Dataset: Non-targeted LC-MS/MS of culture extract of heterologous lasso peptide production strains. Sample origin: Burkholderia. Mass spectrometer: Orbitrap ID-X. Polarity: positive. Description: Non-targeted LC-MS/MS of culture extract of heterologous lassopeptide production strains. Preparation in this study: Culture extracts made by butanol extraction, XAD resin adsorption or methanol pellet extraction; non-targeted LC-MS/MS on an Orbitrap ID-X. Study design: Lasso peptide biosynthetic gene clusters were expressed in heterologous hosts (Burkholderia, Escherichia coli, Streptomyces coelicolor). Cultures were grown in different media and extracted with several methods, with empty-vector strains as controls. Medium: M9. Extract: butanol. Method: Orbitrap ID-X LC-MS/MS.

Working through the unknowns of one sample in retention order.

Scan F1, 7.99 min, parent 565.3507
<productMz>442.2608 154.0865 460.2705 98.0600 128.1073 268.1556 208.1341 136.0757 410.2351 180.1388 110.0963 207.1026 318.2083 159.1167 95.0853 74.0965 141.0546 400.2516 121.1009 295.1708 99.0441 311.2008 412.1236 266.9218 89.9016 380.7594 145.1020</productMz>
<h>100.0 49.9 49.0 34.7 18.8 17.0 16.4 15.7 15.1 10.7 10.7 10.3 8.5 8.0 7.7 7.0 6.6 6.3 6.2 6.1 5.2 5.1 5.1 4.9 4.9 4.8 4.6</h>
<assignment>"" "C8H12NO2+" "C26H38NO6+" "C5H8NO+" "C7H14NO+" "" "C12H18NO2+" "C8H10NO+" "" "C11H18NO+" "C7H12N+" "C12H15O3+" "" "C12H15+" "C7H11+" "C4H12N+" "C7H9O3+" "" "C9H13+" "" "C5H7O2+" "C21H27O2+" "" "" "" "" "C11H13+"</assignment>
ID: C30H49N2O8+; most likely C30H45NO8 as [M+NH4]+. No structure assigned. Confidence 0.76.
Possible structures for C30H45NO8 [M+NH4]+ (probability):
  CC(C=CC1CC2(CO2)CC(CC(=O)O)O1)=CCC1OC(C)C(NC(=O)C=CC(C)OC(=O)C(C)C)CC1C (in silico): 9%
  COC(=O)CC1CC2(CO2)C(C)C(C=CC(C)=CCC2OC(C)C(NC(=O)C=CC(C)OC(C)=O)CC2C)O1: 6%
  CCC(=O)CC1CC2(CO2)C(O)C(C=CC(C)=CCC2OC(C)C(NC(=O)C=CC(C)OC(C)=O)CC2C)O1: 6%
  something else: 79%

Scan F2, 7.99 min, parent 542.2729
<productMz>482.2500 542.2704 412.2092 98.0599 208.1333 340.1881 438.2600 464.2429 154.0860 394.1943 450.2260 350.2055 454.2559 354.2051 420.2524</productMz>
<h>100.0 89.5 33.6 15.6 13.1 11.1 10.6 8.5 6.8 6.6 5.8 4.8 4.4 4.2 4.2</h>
<assignment>"C26H37NNaO6+ (loss of C2H4O2)" "C28H41NNaO8+ (precursor)" "C22H31NNaO5+" "C5H8NO+" "C12H18NO2+" "C19H27NNaO3+" "C25H37NNaO4+" "C28H34NO5+ (loss of H7NaO3)" "C8H12NO2+" "" "" "" "C25H37NNaO5+ (loss of C3H4O3)" "" ""</assignment>
ID: Tentatively CC(=O)OC(C)C=CC(=O)NC1CC(C)C(CC=C(C)C=CC2OC(CC=O)CC3(CO3)C2O)OC1C or a related isomer (C28H41NO8, [M+Na]+). Confidence 0.51.
Possible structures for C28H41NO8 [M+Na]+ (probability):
  Thailanstatin D, CC(=O)OC(C)C=CC(=O)NC1CC(C)C(CC=C(C)C=CC2CC3(CO3)CC(CC(=O)O)O2)OC1C: 10%
  CC(=O)OC(C)C=CC(=O)NC1CC(C)C(CC=C(C)C=CC2OC(CC=O)CC3(CO3)C2O)OC1C: 9%
  something else: 81%

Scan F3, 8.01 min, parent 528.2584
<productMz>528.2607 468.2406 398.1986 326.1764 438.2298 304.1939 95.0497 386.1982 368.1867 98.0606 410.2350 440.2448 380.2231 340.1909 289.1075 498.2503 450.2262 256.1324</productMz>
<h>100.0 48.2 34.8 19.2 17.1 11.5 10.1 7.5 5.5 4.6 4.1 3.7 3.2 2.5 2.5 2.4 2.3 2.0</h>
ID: Small ions: 98.0606 C5H8NO+, 95.0497 C6H7O+. No confident formula. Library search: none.
